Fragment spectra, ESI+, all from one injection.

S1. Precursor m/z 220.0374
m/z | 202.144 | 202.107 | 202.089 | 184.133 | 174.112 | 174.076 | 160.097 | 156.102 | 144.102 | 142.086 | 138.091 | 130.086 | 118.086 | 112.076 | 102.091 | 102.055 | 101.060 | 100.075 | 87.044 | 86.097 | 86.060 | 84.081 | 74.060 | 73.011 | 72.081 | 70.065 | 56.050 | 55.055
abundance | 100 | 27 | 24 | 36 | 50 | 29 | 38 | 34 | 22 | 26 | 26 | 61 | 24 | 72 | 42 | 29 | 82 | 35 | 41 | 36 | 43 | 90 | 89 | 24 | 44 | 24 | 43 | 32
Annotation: Tentative composition C9H11KNO3+. The call may need more than this one scan. (p = 0.51). RT 21 s.
Assigned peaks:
  112.076: C6H10NO+
  102.055: C4H8NO2+
  101.060: C5H9O2+
  100.075: C5H10NO+
  87.044: C4H7O2+
  86.060: C4H8NO+
  84.081: C5H10N+
  74.060: C3H8NO+
  70.065: C4H8N+
  56.050: C3H6N+
  55.055: C4H7+
Possible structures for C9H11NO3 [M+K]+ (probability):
  Tyrosine, NC(Cc1ccc(O)cc1)C(=O)O: 0.29
  o-Tyrosine, NC(Cc1ccccc1O)C(=O)O: 0.03
  something else: 0.68

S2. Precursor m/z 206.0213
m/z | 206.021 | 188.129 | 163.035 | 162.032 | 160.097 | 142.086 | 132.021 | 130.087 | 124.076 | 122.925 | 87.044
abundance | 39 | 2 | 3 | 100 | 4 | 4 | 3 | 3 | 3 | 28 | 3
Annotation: Tentative composition C8H9KNO3+. This ion alone may not settle the call. (p = 0.84). RT 18 s.
Assigned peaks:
  206.021: C8H9KNO3+ (precursor)
  162.032: C7H9KNO+

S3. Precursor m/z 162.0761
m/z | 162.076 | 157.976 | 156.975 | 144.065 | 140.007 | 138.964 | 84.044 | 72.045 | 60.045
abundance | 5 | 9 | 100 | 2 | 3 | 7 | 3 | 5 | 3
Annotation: Composition C6H12NO4+; not identified further. Some main peaks are unassigned, so the spectrum may be mixed. RT 14 s.

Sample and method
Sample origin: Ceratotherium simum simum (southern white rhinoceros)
Instrument: Q Exactive
Sex: female
Extract: methanol-water (1:1)
Health: healthy
Latitude and longitude as deposited: 32.88 N, 117.23 W
Method: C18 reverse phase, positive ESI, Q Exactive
Setting: zoo
Material: feces
Project: SD Zoo - Rhino fecal samples 2019
Accession: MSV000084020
